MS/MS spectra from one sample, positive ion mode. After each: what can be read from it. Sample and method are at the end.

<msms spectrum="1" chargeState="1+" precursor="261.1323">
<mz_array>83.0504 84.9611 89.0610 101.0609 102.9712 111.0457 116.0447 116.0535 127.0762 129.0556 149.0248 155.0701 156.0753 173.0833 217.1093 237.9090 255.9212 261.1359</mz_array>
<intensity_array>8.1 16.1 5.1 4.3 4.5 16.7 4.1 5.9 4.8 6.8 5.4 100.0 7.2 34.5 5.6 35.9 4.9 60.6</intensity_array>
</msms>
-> Probably not a sample metabolite as such: magnesium adduct ion, MgC12H19N3O2+. Eluted at 0.2 min.

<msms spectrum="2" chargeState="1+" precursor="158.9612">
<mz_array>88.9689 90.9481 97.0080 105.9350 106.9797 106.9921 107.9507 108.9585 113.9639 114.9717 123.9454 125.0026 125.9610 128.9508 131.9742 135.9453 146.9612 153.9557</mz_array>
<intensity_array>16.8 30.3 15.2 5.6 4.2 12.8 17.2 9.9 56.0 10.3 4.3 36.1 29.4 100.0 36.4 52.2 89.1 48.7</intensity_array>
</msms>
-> Likely inorganic or metal-containing ion. Eluted at 0.2 min.

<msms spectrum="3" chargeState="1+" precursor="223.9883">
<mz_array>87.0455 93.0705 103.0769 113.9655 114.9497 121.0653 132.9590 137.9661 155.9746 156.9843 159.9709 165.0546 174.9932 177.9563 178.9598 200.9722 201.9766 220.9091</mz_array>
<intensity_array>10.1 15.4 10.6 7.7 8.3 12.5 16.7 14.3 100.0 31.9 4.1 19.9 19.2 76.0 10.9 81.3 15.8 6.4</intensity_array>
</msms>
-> Likely inorganic or metal-containing ion. Eluted at 0.2 min.

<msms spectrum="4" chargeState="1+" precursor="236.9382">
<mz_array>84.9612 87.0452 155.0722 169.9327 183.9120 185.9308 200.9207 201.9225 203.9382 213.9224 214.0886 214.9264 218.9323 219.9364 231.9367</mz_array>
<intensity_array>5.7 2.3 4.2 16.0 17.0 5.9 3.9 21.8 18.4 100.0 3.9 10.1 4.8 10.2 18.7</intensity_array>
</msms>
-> Likely inorganic or metal-containing ion. Eluted at 0.2 min.

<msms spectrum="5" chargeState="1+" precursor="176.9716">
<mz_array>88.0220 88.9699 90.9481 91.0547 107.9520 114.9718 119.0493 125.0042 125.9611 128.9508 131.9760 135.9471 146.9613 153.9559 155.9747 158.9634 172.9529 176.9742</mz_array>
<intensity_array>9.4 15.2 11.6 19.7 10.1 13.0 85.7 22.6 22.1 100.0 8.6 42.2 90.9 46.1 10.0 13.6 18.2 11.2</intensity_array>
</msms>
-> Likely inorganic or metal-containing ion. Eluted at 0.2 min.

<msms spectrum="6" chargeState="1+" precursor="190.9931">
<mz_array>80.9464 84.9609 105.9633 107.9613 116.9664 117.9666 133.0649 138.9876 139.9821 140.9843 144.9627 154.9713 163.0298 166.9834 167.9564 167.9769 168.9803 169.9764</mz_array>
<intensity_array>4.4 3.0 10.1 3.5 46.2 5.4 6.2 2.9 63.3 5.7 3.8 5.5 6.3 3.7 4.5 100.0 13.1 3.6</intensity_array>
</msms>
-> Likely inorganic or metal-containing ion. Eluted at 0.2 min.

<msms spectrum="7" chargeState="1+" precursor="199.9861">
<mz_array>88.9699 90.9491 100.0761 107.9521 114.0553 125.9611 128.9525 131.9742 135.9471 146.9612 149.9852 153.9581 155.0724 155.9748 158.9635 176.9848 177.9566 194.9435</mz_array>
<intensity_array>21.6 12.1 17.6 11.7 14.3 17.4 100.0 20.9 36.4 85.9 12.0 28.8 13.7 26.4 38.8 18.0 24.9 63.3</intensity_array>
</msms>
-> Likely inorganic or metal-containing ion. Eluted at 0.2 min.

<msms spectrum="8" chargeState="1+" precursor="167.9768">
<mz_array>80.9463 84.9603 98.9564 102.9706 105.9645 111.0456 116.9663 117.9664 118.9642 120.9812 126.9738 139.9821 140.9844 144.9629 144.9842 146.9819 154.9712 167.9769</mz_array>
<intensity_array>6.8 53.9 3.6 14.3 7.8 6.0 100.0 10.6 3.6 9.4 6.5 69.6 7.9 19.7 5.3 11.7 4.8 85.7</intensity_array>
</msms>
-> Likely inorganic or metal-containing ion. Eluted at 0.2 min.

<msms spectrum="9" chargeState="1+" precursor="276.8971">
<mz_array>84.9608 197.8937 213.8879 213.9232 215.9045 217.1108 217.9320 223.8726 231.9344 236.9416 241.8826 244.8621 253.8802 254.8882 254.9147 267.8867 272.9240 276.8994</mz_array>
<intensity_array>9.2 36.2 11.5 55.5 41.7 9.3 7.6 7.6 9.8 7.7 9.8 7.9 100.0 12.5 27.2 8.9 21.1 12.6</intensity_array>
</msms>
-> Likely inorganic or metal-containing ion. Eluted at 0.2 min.

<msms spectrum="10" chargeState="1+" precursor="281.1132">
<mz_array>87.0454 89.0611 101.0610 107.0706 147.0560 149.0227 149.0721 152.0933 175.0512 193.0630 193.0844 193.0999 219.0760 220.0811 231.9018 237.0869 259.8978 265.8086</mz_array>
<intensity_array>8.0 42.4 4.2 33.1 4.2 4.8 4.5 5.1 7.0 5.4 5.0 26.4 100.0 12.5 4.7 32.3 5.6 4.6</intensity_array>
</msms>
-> Tentative composition C13H17N2O5+. A better scan would help confirm this. Eluted at 0.3 min.
Ranked candidates for C13H18N2O6 [M+H-H2O]+: Cc1ccc(NC(=O)OCCO)cc1NC(=O)OCCO (0.21); not listed (0.79)
Fragment ions: 107.0706 C4H11O3+; 147.0560 C8H7N2O+; 149.0721 C8H9N2O+; 175.0512 C9H7N2O2+; 219.0760 C11H11N2O3+ loss of C2H6O2; 237.0869 C11H13N2O4+ loss of C2H4O

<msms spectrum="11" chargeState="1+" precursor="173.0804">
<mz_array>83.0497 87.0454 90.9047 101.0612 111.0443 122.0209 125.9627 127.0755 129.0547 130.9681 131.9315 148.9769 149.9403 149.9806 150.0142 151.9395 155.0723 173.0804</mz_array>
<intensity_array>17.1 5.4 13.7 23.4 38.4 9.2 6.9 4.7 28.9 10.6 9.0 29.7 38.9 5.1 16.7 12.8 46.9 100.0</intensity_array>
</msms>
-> The ion is C8H13O4+. Eluted at 0.3 min.

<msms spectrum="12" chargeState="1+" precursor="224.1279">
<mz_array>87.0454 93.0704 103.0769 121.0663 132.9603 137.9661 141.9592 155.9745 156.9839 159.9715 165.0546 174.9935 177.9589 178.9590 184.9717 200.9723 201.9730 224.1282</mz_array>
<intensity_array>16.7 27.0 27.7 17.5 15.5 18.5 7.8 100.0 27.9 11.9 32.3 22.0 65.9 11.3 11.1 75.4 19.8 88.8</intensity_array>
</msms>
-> The ion is C12H18NO3+. A better scan would help confirm this. Some main peaks are unassigned, so the spectrum may be mixed. Eluted at 0.3 min.

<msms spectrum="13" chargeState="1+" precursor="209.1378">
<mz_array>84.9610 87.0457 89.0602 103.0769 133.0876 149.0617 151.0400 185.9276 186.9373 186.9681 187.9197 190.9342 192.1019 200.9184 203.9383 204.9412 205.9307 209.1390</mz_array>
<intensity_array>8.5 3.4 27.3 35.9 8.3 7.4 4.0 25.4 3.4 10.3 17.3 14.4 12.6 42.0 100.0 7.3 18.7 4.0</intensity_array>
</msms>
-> The ion is C9H21O5+. Some main peaks are unassigned, so the spectrum may be mixed. Eluted at 0.3 min.

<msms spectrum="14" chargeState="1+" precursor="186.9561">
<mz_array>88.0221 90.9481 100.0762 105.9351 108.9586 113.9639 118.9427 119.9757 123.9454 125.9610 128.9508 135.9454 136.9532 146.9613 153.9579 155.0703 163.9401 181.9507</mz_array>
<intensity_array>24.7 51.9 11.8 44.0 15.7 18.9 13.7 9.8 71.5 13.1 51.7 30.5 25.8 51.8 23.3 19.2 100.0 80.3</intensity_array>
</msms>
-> Likely inorganic or metal-containing ion. Eluted at 0.3 min.

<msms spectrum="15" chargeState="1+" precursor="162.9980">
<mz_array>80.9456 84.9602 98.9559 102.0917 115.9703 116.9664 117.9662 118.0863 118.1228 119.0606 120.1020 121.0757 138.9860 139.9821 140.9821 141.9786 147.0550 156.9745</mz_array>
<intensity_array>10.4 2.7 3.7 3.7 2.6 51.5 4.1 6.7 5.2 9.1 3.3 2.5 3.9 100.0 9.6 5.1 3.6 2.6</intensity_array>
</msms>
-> Likely inorganic or metal-containing ion. Eluted at 0.3 min.

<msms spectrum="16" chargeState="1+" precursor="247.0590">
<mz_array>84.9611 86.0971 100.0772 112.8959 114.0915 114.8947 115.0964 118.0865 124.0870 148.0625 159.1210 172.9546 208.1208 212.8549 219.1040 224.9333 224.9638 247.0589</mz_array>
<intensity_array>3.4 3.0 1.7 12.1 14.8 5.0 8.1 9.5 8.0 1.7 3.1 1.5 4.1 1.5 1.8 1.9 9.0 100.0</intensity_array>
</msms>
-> Fragments with one fitting formula: 124.0870 C6H10N3+, 118.0865 C5H12NO2+, 114.0915 C6H12NO+, 86.0971 C5H12N+. Commonly read as 86.0971 (leucine or isoleucine immonium), though other structures fit. Eluted at 0.3 min.

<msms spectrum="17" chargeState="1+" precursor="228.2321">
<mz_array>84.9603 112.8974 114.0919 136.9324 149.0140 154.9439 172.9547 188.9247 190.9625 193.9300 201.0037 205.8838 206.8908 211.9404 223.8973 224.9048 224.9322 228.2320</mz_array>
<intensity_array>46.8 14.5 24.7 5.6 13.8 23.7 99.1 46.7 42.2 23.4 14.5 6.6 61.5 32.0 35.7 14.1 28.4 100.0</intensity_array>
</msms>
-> Tentative composition C14H30NO+. A better scan would help confirm this. Some main peaks are unassigned, so the spectrum may be mixed. Eluted at 0.3 min.

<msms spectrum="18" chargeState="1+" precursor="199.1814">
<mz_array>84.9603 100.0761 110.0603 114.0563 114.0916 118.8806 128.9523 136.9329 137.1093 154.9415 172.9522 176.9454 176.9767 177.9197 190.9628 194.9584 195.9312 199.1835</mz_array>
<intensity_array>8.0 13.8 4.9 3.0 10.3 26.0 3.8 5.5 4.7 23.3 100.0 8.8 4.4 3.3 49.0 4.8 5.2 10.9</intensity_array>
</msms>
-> Fragments with one fitting formula: 114.0916 C6H12NO+, 100.0761 C5H10NO+. Eluted at 0.3 min.

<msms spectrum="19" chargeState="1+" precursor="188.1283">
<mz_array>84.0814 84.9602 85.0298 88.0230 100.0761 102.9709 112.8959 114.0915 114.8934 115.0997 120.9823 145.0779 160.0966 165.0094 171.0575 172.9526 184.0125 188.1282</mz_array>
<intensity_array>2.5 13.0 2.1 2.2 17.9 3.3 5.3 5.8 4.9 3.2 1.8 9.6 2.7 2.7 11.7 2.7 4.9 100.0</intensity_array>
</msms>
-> Tentative composition C9H18NO3+. Eluted at 0.3 min.

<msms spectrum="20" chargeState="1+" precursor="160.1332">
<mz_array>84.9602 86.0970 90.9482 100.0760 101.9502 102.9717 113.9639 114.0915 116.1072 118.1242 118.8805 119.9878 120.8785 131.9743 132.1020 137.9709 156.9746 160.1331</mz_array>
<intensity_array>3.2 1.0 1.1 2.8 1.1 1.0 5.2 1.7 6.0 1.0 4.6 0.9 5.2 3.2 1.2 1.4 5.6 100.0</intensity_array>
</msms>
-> The ion is C8H18NO2+. Eluted at 0.3 min.

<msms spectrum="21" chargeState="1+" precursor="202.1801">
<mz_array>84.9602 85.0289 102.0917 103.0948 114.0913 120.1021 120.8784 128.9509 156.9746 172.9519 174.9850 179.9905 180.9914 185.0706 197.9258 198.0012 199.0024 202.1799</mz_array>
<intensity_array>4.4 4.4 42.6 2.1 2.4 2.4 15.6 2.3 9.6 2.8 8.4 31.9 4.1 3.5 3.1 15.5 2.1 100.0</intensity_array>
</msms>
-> [M+H]+ of C11H23NO2; a weak lead is 4-Hydroxy-1-(2-hydroxyethyl)-2,2,6,6-tetramethylpiperidine, CC1(C)CC(O)CC(C)(C)N1CCO or something close to it. Eluted at 0.3 min.

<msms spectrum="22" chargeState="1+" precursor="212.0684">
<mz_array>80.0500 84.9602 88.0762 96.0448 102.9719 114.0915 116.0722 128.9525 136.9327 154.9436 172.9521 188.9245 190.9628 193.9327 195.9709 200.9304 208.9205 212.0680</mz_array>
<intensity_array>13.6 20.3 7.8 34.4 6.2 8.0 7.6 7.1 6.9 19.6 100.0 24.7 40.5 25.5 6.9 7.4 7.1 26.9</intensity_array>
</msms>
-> Tentative composition C8H15KNO3+. This ion alone may not settle the call. Some main peaks are unassigned, so the spectrum may be mixed. Eluted at 0.4 min.

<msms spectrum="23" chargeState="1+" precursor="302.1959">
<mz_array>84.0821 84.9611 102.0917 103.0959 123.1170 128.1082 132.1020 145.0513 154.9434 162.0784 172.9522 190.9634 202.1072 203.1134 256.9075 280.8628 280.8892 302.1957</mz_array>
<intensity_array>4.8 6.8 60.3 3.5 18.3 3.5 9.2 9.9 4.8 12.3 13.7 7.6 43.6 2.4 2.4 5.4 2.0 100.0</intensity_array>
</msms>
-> C15H28NO5+; most likely C15H27NO5 as [M+H]+. No structure assigned. A better scan would help confirm this. Eluted at 0.4 min.
Fragment ions: 102.0917 C5H12NO+; 123.1170 C9H15+; 128.1082 C7H14NO+; 132.1020 C6H14NO2+; 202.1072 C9H16NO4+; 302.1957 C15H28NO5+ (precursor)

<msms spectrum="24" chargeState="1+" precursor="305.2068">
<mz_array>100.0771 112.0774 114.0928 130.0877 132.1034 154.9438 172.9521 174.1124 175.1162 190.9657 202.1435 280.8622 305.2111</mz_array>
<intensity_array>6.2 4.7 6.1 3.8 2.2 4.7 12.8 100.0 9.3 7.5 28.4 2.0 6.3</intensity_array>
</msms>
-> Formula candidates: C14H29N2O5+, score 0.17. Eluted at 0.4 min.

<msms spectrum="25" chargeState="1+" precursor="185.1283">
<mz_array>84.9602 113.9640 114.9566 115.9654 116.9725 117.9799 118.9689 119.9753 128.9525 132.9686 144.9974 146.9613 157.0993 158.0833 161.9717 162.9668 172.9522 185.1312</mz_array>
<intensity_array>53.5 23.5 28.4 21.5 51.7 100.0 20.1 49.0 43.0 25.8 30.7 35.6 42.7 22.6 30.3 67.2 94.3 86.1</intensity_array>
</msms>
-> No confident match or formula. Eluted at 0.4 min.

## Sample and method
Sample origin: Homo sapiens
Instrument: Q Exactive
Preparation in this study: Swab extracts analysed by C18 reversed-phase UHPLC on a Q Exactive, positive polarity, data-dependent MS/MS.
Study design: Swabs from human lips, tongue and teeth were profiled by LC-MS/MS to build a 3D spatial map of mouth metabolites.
Method: C18 RP-UHPLC, Q Exactive, positive mode
Material: mouth swab
Dataset: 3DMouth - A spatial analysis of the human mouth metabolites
Keywords: Human, Swab, Mouth, Teeth
